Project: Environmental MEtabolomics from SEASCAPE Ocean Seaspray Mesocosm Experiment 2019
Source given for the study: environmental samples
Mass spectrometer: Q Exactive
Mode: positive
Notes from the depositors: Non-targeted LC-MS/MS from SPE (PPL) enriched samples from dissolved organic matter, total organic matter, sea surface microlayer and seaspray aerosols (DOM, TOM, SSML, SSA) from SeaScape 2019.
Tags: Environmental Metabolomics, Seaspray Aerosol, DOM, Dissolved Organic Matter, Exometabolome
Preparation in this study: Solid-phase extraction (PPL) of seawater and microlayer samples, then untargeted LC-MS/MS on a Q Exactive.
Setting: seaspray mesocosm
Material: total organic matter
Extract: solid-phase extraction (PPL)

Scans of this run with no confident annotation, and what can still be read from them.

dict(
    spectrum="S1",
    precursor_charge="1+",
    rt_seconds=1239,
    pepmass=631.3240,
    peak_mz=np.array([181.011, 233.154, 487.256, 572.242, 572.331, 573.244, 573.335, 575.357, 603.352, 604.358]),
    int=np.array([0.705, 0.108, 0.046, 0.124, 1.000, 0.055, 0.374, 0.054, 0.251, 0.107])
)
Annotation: Best ion formula, uncertain: C36H48NaO8+. A better scan would help confirm this.

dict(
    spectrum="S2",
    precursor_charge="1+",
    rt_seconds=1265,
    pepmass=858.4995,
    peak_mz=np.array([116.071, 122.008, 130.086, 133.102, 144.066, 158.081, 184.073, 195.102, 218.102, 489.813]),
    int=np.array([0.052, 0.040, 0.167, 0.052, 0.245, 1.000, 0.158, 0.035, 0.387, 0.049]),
    label=["", "", "", "", "", "C7H12NO3+", "C9H12O4+•", "", "C9H16NO5+", ""]
)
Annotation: Ion formula C47H72NO13+; adduct and structure open. A better scan would help confirm this. Confidence 0.91.

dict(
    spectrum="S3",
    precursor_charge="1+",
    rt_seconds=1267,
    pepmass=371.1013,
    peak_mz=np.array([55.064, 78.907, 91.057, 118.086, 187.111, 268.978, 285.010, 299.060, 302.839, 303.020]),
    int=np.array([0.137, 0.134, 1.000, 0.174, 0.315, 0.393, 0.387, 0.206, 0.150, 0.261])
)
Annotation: Likely siloxane background ion. Confidence 0.95.

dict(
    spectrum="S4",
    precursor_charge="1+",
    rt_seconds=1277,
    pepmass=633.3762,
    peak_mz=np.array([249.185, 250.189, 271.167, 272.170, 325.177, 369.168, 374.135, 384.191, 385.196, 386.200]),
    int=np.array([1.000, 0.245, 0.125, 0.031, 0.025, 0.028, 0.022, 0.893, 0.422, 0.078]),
    label=["C16H25O2+", "", "C16H24NaO2+", "", "", "", "", "C21H29NaO5+•", "", ""]
)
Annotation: Best ion formula, uncertain: C37H54NaO7+. Confidence 0.68.

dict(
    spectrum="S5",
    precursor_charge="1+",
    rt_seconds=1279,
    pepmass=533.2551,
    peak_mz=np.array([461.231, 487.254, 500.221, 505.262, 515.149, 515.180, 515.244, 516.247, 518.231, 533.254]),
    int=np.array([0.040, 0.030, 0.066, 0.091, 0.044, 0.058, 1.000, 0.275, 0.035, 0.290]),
    label=["", "", "", "", "", "", "C33H31N4O2+ loss of H2O", "", "", "C33H33N4O3+ precursor"]
)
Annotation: Best ion formula, uncertain: C33H33N4O3+. Confidence 0.60.

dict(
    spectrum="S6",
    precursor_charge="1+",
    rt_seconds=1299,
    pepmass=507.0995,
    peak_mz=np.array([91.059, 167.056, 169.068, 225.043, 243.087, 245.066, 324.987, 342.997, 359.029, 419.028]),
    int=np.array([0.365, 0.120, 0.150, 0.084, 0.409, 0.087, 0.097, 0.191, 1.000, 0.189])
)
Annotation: Likely siloxane background ion. Confidence 0.95.

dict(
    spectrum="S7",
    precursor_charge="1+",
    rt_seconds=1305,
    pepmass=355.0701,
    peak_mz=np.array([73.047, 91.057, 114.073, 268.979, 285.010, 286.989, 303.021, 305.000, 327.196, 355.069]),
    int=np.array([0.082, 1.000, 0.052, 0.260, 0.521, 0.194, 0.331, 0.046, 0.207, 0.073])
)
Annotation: Likely siloxane background ion. Confidence 0.95.

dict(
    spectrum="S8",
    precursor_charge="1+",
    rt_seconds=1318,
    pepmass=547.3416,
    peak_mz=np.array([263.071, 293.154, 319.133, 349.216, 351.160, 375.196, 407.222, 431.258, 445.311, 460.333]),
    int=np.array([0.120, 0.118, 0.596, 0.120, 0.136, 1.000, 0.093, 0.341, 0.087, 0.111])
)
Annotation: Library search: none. Ranked ion formulas (unconfirmed): C35H47O5+, score 0.84. Under C35H47O5+: fragment formulas: 445.311 C31H41O2+, 431.258 C29H35O3+, 407.222 C26H31O4+, 375.196 C25H27O3+, 351.160 C22H23O4+, 349.216 C24H29O2+, 319.133 C21H19O3+, 293.154 C20H21O2+, 263.071 C17H11O3+.

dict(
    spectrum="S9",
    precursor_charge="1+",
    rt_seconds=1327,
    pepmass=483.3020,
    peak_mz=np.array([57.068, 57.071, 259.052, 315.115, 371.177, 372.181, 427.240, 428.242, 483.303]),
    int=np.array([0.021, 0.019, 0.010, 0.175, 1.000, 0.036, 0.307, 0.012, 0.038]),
    label=["", "", "", "C18H20O3P+", "C22H28O3P+", "", "C26H36O3P+ loss of C4H8", "", "C30H44O3P+ precursor"]
)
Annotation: Ion C30H44O3P+, likely [M+H]+ of C30H43O3P; structure open. Class: Benzene and substituted derivatives. Confidence 0.82.
Structure candidates for C30H43O3P [M+H]+, most likely first: CC(C)(C)c1cc2c(c(C(C)(C)C)c1)OP(C=O)Oc1c(cc(C(C)(C)C)cc1C(C)(C)C)C2, p=0.21 | other, p=0.79

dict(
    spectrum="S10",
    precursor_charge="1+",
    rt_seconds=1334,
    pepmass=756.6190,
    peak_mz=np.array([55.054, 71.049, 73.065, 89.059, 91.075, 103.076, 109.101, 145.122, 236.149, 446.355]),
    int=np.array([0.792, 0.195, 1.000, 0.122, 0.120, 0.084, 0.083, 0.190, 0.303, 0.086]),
    label=["C4H7+", "C4H7O+", "C4H9O+", "", "C4H11O2+", "C5H11O2+", "C8H13+", "C8H17O2+", "C10H22NO5+", ""]
)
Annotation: Best ion formula, uncertain: C40H86NO11+. A better scan would help confirm this. Confidence 0.86.

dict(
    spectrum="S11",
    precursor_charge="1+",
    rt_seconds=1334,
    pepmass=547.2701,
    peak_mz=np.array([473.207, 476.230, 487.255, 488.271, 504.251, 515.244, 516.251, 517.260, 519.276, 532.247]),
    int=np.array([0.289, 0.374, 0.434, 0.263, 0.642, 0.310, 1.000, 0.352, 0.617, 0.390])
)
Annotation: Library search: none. No confident formula. Neutral losses: CO to 519.276, CH2O to 517.260, CH4O to 515.244.

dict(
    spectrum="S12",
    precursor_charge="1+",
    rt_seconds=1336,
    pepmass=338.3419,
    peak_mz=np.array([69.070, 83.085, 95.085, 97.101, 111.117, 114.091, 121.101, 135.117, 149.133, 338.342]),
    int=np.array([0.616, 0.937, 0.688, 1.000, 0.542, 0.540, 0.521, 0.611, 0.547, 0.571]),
    label=["C5H9+", "C6H11+", "C7H11+", "C7H13+", "C8H15+", "C6H12NO+", "C9H13+", "C10H15+", "C11H17+", "C22H44NO+ precursor"]
)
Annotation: Ion C22H44NO+, likely [M+H]+ of C22H43NO; structure open. Class: Fatty Acyls. Confidence 0.96.

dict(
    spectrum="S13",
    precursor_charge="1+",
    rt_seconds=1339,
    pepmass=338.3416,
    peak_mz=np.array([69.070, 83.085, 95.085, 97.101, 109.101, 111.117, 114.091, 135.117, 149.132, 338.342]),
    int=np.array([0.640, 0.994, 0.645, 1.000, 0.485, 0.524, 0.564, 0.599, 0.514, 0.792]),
    label=["C5H9+", "C6H11+", "C7H11+", "C7H13+", "C8H13+", "C8H15+", "C6H12NO+", "C10H15+", "C11H17+", "C22H44NO+ precursor"]
)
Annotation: Ion C22H44NO+, likely [M+H]+ of C22H43NO; structure open. Class: Fatty Acyls. Confidence 0.96.

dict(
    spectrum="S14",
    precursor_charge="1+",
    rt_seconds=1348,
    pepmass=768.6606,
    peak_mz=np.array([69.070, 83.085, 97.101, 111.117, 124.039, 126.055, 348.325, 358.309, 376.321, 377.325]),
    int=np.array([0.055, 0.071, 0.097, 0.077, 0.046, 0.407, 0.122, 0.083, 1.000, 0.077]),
    label=["C5H9+", "C6H11+", "C7H13+", "C8H15+", "C6H6NO2+", "C6H8NO2+", "C23H42NO+", "C24H40NO+", "C24H42NO2+", ""]
)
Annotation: Best ion formula, uncertain: C48H86N3O4+. Confidence 0.57.

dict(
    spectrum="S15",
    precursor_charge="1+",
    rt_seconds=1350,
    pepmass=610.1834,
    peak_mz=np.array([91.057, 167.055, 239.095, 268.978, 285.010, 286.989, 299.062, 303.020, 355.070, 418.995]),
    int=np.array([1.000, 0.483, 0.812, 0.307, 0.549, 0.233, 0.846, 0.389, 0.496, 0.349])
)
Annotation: Likely siloxane background ion. Confidence 0.95.

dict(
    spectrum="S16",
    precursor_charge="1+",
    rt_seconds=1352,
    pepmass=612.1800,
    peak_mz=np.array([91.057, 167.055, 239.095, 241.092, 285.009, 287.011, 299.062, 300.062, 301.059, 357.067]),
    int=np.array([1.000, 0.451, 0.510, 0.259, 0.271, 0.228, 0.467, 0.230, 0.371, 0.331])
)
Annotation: Likely siloxane background ion. A better scan would help confirm this. Confidence 0.93.

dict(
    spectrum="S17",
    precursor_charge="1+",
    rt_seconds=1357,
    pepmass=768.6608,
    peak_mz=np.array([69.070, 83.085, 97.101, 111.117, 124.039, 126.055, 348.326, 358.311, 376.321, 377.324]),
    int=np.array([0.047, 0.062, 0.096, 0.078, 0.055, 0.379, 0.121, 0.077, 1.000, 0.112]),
    label=["C5H9+", "C6H11+", "C7H13+", "C8H15+", "C6H6NO2+", "C6H8NO2+", "C23H42NO+", "C24H40NO+", "C24H42NO2+", ""]
)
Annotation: Best ion formula, uncertain: C48H86N3O4+. Confidence 0.57.

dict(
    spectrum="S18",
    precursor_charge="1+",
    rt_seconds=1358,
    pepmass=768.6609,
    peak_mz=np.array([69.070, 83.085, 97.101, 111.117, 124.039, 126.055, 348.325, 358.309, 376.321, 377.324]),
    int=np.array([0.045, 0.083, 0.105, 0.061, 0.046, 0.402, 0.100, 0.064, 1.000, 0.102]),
    label=["C5H9+", "C6H11+", "C7H13+", "C8H15+", "C6H6NO2+", "C6H8NO2+", "C23H42NO+", "C24H40NO+", "C24H42NO2+", ""]
)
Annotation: Best ion formula, uncertain: C48H86N3O4+. Confidence 0.57.

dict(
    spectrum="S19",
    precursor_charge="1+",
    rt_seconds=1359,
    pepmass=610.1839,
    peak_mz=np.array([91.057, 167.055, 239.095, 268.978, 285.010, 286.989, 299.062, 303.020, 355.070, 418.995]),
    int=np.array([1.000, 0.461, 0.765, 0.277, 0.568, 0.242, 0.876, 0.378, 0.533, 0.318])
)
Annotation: Likely siloxane background ion. Confidence 0.95.

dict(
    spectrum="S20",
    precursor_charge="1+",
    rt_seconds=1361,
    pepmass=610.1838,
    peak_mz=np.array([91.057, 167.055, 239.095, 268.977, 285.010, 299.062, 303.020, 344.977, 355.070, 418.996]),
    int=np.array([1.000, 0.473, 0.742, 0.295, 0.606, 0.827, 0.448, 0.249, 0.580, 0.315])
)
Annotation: Likely siloxane background ion. Confidence 0.95.

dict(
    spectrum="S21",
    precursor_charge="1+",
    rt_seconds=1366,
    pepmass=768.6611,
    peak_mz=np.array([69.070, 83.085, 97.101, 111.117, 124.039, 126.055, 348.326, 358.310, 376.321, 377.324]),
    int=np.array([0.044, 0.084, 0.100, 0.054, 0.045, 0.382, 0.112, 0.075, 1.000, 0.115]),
    label=["C5H9+", "C6H11+", "C7H13+", "C8H15+", "C6H6NO2+", "C6H8NO2+", "C23H42NO+", "C24H40NO+", "C24H42NO2+", ""]
)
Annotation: Best ion formula, uncertain: C48H86N3O4+. Confidence 0.57.

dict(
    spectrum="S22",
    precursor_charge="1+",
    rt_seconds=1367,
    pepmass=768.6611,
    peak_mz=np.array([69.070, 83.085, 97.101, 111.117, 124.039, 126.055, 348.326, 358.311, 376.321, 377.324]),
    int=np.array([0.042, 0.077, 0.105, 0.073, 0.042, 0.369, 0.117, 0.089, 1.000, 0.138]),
    label=["C5H9+", "C6H11+", "C7H13+", "C8H15+", "C6H6NO2+", "C6H8NO2+", "C23H42NO+", "C24H40NO+", "C24H42NO2+", ""]
)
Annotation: Best ion formula, uncertain: C48H86N3O4+. Confidence 0.57.

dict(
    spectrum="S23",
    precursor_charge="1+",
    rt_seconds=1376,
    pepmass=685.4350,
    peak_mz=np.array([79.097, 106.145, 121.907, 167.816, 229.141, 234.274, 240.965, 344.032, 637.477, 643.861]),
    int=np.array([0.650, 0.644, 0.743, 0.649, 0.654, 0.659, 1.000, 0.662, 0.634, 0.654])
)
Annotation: Ion formula C42H63NaO4P+; adduct and structure open. This ion alone may not settle the call.

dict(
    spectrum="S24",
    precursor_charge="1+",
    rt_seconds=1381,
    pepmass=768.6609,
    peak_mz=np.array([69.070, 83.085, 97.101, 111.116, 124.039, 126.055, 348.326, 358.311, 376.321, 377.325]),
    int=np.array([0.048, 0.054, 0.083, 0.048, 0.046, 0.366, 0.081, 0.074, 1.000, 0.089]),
    label=["C5H9+", "C6H11+", "C7H13+", "C8H15+", "C6H6NO2+", "C6H8NO2+", "C23H42NO+", "C24H40NO+", "C24H42NO2+", ""]
)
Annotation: Best ion formula, uncertain: C48H86N3O4+. Confidence 0.57.

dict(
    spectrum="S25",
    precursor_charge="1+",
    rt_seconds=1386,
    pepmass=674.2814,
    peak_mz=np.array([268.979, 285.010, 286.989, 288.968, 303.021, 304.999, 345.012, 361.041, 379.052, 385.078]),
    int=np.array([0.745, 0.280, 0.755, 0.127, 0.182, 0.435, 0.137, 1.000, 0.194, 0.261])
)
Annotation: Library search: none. Ranked ion formulas (unconfirmed): C29H49NNaO13S+, score 0.25.

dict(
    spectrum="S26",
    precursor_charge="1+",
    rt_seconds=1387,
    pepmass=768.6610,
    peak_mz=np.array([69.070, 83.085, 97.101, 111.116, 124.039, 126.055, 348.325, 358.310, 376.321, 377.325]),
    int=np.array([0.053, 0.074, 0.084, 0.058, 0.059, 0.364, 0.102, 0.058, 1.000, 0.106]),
    label=["C5H9+", "C6H11+", "C7H13+", "C8H15+", "C6H6NO2+", "C6H8NO2+", "C23H42NO+", "C24H40NO+", "C24H42NO2+", ""]
)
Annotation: Best ion formula, uncertain: C48H86N3O4+. Confidence 0.57.

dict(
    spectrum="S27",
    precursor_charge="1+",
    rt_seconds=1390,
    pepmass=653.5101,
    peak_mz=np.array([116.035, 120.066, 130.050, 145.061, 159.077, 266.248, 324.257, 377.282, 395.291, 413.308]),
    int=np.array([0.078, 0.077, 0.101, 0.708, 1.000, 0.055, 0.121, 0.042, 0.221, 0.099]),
    label=["C4H6NO3+", "C4H10NO3+", "C5H8NO3+", "C5H9N2O3+", "C6H11N2O3+", "C17H32NO+", "C22H32N2+•", "", "C22H39N2O4+", ""]
)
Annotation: Ion C37H69N2O7+, likely [M+H]+ of C37H68N2O7; structure open. Class: Carboxylic acids and derivatives. A better scan would help confirm this. Confidence 0.92.
Structure candidates for C37H68N2O7 [M+H]+, most likely first: CC(C)CCCCCCCC=CCCC(=O)OC(CCCCCCCCCCCC(C)C)CC(=O)NCC(=O)NC(CO)C(=O)O, p=0.41 | CCCCCC=CCCCCCCCC(=O)OC(CCCCCCCC)CCCCCCCC(=O)NCC(=O)NC(CO)C(=O)O, p=0.08 | other, p=0.51

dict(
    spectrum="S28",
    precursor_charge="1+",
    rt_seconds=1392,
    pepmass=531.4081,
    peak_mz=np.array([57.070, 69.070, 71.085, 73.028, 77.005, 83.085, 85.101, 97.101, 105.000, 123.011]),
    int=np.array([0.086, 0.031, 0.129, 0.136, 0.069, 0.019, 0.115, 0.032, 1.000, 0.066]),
    label=["C4H9+", "", "C5H11+", "C3H5O2+", "C2H5OS+", "", "C6H13+", "", "C3H5O2S+", "C3H7O3S+"]
)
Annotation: Likely CCCCCCCCCCCCOC(=O)CCSCCC(=O)OCCCCCCC(O)CCCCC or a close isomer (C30H58O5S, [M+H]+). Class: Carboxylic acids and derivatives. Confidence 0.86.
Structure candidates for C30H58O5S [M+H]+, most likely first: Didodecyl 3,3'-sulphinylbispropionate, CCCCCCCCCCCCOC(=O)CC[S+]([O-])CCC(=O)OCCCCCCCCCCCC, p=0.30 | CCCCCCCCCCCCOC(=O)CCSCCC(=O)OCCCCCCC(O)CCCCC, p=0.05 | CCCCCCCCCCCCOC(=O)CCSCC(O)C(=O)OCCCCCCCCCCCC, p=0.04 | CC(C)CCCCCCCCCOC(=O)CC[S+]([O-])CCC(=O)OCCCCCCCCCC(C)C (in silico), p=0.03 | CCCCCCCCCCCCOC(=O)CCSCCC(=O)OCCCCCCCCCCCCO (in silico), p=0.03 | other, p=0.55

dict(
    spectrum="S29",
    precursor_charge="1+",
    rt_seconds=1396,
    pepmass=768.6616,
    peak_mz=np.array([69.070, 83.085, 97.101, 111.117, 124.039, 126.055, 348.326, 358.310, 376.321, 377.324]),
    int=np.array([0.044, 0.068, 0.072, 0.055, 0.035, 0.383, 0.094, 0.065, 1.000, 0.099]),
    label=["C5H9+", "C6H11+", "C7H13+", "C8H15+", "", "C6H8NO2+", "C23H42NO+", "C24H40NO+", "C24H42NO2+", ""]
)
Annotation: Best ion formula, uncertain: C48H86N3O4+. Confidence 0.57.

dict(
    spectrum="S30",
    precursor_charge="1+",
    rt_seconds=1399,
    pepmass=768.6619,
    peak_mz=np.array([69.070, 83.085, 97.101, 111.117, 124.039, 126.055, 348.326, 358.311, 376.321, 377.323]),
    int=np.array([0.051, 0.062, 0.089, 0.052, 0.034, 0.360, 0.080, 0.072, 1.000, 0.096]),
    label=["C5H9+", "C6H11+", "C7H13+", "C8H15+", "", "C6H8NO2+", "C23H42NO+", "C24H40NO+", "C24H42NO2+", ""]
)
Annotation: Best ion formula, uncertain: C48H86N3O4+. Confidence 0.57.

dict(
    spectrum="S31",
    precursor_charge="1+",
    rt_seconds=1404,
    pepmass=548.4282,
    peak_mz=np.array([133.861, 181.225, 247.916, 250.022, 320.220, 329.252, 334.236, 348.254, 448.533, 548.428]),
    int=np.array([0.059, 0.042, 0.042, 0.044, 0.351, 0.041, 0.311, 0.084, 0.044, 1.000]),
    label=["", "", "", "", "C17H31NNaO3+", "", "C18H33NNaO3+", "", "", "C31H59NNaO5+ precursor"]
)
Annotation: Ion C31H59NNaO5+, likely [M+Na]+ of C31H59NO5; structure open. A better scan would help confirm this. Confidence 0.89.
Structure candidates for C31H59NO5 [M+Na]+, most likely first: 2-(8-tetradecanoyloxypentadecanoylamino)acetic acid, CCCCCCCCCCCCCC(=O)OC(CCCCCCC)CCCCCCC(=O)NCC(=O)O, p=0.14 | CC(C)CCCCCCCCCCC(=O)OC(CCCCCCCCCC(C)C)CC(=O)NCC(=O)O (in silico), p=0.03 | other, p=0.83

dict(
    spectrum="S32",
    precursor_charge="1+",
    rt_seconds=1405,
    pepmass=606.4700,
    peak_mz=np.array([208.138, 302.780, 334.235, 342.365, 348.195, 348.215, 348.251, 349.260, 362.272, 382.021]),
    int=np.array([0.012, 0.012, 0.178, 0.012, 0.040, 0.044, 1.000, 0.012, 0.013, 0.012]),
    label=["", "", "C18H33NNaO3+", "", "", "C18H31NNaO4+", "C19H35NNaO3+", "", "", ""]
)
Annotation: Best ion formula, uncertain: C34H65NNaO6+. Confidence 0.66.

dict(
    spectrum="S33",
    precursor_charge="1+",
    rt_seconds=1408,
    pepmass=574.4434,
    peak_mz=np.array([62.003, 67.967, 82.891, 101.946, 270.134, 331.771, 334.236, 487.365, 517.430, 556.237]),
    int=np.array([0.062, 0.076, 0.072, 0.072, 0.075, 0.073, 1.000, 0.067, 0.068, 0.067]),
    label=["C4N+", "", "", "", "C13H20NO5+", "", "C18H33NNaO3+", "", "", ""]
)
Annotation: Best ion formula, uncertain: C33H61NNaO5+. A better scan would help confirm this. Confidence 0.79.

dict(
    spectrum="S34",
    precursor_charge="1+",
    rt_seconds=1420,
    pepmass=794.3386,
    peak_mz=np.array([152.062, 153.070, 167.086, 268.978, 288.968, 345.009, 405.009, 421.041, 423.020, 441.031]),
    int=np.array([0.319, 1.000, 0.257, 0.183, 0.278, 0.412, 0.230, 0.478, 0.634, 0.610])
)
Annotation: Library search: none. No confident formula.
